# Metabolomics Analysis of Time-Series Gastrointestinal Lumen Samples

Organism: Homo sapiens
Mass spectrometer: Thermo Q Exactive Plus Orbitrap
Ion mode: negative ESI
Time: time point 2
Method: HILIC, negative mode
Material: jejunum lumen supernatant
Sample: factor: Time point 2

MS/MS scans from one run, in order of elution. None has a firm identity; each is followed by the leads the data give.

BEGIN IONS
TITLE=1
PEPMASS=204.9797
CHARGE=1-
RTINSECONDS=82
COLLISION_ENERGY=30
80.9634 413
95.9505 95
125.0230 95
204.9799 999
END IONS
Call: C6H5O6S-; most likely C6H6O6S as [M-H]-. No structure assigned. Confidence 0.80.
Ranked candidates for C6H6O6S [M-H]-: Pyrogallol-1-O-sulphate, O=S(=O)(O)Oc1cccc(O)c1O (11%); Pyrogallol-2-O-sulfate, O=S(=O)(O)Oc1c(O)cccc1O (6%); other (83%)

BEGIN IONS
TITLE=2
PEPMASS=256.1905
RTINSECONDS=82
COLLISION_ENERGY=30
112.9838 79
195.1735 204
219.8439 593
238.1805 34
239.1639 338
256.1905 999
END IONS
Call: Best ion formula, uncertain: C14H26NO3-.

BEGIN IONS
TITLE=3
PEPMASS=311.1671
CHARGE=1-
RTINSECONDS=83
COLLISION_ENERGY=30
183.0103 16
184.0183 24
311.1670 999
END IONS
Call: C17H27O3S-; most likely C17H28O3S as [M-H]-. No structure assigned. Confidence 0.99.
Ranked candidates for C17H28O3S [M-H]-: 4-undecan-2-ylbenzenesulfonic acid, CCCCCCCCCC(C)c1ccc(S(=O)(=O)O)cc1 (19%); other (81%)

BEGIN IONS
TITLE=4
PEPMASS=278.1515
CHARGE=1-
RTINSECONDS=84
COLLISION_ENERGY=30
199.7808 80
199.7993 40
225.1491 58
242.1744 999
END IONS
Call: Best ion formula, uncertain: C13H25ClNO3-. Confidence 0.84.

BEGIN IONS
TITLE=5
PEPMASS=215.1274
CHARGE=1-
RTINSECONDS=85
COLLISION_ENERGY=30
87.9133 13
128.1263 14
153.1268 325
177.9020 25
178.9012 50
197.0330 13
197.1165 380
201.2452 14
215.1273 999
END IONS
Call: C11H19O4-; most likely C11H20O4 as [M-H]-. No structure assigned. Likely class: Fatty Acyls. Confidence 0.99.
Ranked candidates for C11H20O4 [M-H]-: Undecanedioic acid, O=C(O)CCCCCCCCCC(=O)O (28%); other (72%)

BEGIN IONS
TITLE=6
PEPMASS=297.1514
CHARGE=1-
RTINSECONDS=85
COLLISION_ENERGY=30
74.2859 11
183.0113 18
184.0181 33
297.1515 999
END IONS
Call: [M-H]- of C16H26O3S; a weak lead is 4-decan-3-ylbenzenesulfonic acid, CCCCCCCC(CC)c1ccc(S(=O)(=O)O)cc1 or something close to it. Confidence 0.51.
Ranked candidates for C16H26O3S [M-H]-: 4-decan-2-ylbenzenesulfonic acid, CCCCCCCCC(C)c1ccc(S(=O)(=O)O)cc1 (23%); 4-decan-3-ylbenzenesulfonic acid, CCCCCCCC(CC)c1ccc(S(=O)(=O)O)cc1 (6%); C10-LAS, CCCCCCC(CCC)c1ccc(S(=O)(=O)O)cc1 (4%); 4-decan-5-ylbenzenesulfonic acid, CCCCCC(CCCC)c1ccc(S(=O)(=O)O)cc1 (4%); other (63%)

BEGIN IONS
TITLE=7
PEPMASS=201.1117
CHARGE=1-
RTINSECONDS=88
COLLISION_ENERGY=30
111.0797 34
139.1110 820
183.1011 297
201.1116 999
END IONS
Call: [M-H]- of C10H18O4, probably Sebacic acid, O=C(O)CCCCCCCCC(=O)O. Confidence 0.82.
Ranked candidates for C10H18O4 [M-H]-: Sebacic acid, O=C(O)CCCCCCCCC(=O)O (82%); other (18%)

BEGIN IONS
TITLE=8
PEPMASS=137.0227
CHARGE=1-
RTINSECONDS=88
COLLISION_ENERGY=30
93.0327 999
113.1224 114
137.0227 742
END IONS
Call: Best ion formula, uncertain: C7H5O3-. A better scan would help confirm this. Confidence 0.69.

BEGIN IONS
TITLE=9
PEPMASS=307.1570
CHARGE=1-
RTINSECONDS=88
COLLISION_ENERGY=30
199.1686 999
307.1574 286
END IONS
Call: Best ion formula, uncertain: C14H27O5S-. Likely class: Organic sulfonic acids and derivatives. A better scan would help confirm this. Confidence 0.69.
Ranked candidates for C14H28O5S [M-H]-: Acetic acid, sulfo-, 1-dodecyl ester, CCCCCCCCCCCCOC(=O)CS(=O)(=O)O (32%); other (68%)

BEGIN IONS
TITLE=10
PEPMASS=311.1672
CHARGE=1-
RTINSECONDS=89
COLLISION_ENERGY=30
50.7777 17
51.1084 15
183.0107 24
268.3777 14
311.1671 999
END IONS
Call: The ion is C17H27O3S-. A better scan would help confirm this.

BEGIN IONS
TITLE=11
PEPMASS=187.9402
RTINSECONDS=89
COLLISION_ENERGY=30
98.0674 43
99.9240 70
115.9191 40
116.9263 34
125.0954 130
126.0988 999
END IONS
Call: Likely inorganic or metal-containing ion. A better scan would help confirm this. Confidence 0.78. The spectrum may be mixed.

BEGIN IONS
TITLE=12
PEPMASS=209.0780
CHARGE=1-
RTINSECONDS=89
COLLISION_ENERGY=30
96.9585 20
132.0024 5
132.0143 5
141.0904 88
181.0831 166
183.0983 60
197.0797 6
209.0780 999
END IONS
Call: [M+Na-2H]- of C9H16O4, probably Azelaic acid, O=C(O)CCCCCCCC(=O)O. Likely class: Fatty Acyls. This ion alone may not settle the call. Confidence 0.85.

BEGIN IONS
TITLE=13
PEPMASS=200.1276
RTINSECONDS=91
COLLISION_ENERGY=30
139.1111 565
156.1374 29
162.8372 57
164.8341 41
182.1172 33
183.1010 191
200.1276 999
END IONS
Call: Tentatively 10-amino-10-oxodecanoic acid, NC(=O)CCCCCCCCC(=O)O (C10H19NO3, [M-H]-). Confidence 0.68.
Ranked candidates for C10H19NO3 [M-H]-: 10-amino-10-oxodecanoic acid, NC(=O)CCCCCCCCC(=O)O (68%); other (32%)

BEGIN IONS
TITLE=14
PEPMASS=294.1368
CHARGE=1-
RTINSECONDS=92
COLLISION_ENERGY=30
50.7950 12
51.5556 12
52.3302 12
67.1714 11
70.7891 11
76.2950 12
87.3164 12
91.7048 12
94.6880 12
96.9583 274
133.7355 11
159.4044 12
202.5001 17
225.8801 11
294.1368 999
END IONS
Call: C12H24NO5S-; most likely C12H25NO5S as [M-H]-. No structure assigned. A better scan would help confirm this. Confidence 0.75.

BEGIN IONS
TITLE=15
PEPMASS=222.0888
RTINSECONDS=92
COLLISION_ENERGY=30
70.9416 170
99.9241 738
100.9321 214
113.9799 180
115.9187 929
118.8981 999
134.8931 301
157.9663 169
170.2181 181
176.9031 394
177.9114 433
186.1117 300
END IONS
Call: The ion is C9H17ClNO3-. This ion alone may not settle the call. Some main peaks are unassigned, so the spectrum may be mixed.

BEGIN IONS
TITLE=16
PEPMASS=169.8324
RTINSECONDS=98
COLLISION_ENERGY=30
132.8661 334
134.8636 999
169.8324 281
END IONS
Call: Likely inorganic or metal-containing ion. A better scan would help confirm this. Confidence 0.78.

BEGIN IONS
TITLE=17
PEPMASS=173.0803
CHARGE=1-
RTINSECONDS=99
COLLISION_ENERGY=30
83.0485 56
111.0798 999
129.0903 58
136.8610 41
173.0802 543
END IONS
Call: [M-H]- of C8H14O4, probably Suberic acid, O=C(O)CCCCCCC(=O)O. Likely class: Fatty Acyls. Confidence 0.82.
Ranked candidates for C8H14O4 [M-H]-: Suberic acid, O=C(O)CCCCCCC(=O)O (82%); other (18%)

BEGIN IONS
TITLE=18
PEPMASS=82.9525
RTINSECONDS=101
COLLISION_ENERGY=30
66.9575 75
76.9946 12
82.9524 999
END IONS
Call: Likely inorganic or metal-containing ion. A better scan would help confirm this. Confidence 0.77.

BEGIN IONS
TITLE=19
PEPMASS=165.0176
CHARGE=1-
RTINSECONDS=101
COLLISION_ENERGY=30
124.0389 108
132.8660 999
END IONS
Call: The ion is C8H5O4-. A better scan would help confirm this. Some main peaks are unassigned, so the spectrum may be mixed.

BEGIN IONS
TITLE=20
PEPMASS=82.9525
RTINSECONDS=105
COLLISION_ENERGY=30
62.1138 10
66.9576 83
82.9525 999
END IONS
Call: Likely inorganic or metal-containing ion. A better scan would help confirm this. Confidence 0.78.

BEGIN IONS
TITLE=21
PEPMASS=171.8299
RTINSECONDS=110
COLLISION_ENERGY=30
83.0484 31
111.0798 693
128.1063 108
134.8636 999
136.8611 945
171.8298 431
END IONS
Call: Likely inorganic or metal-containing ion. Confidence 0.80. The spectrum may be mixed.

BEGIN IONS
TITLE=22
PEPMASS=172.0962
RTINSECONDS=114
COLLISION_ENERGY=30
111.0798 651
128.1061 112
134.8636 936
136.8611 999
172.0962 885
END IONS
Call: Best ion formula, uncertain: C8H14NO3-. The spectrum may be mixed.

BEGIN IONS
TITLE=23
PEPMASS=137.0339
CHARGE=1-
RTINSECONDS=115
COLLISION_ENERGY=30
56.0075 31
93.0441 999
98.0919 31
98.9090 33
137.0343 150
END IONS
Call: Best ion formula, uncertain: C6H5N2O2-. Confidence 0.51.
Ranked candidates for C6H6N2O2 [M-H]-: Urocanic acid, O=C(O)C=Cc1cnc[nH]1 (27%); other (73%)

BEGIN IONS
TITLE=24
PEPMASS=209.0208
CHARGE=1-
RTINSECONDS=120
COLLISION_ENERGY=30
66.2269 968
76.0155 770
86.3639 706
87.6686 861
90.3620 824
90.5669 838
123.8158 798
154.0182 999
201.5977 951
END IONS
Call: The ion is C7H10ClO5-. This ion alone may not settle the call. Some main peaks are unassigned, so the spectrum may be mixed.

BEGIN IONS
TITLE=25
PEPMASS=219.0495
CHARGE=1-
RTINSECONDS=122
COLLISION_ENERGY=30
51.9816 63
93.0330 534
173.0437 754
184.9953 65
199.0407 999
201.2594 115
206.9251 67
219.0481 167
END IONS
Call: Best ion formula, uncertain: C8H11O7-. Confidence 0.60.
